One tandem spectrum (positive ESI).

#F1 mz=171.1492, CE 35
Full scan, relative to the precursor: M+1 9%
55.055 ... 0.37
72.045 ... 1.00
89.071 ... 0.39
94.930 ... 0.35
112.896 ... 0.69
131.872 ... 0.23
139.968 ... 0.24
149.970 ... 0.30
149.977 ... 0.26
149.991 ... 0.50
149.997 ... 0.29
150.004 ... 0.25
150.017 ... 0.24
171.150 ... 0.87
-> Likely formula C9H18N2O ([M+H]+, ion C9H19N2O+). Some main peaks are unassigned, so the spectrum may be mixed. RT = 21.2 min

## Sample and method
Species: Vibrio cholerae
MS platform: Thermo Fusion Orbitrap
Material: bacterial cells
Method: hilic pos
Strain: N16961 background
This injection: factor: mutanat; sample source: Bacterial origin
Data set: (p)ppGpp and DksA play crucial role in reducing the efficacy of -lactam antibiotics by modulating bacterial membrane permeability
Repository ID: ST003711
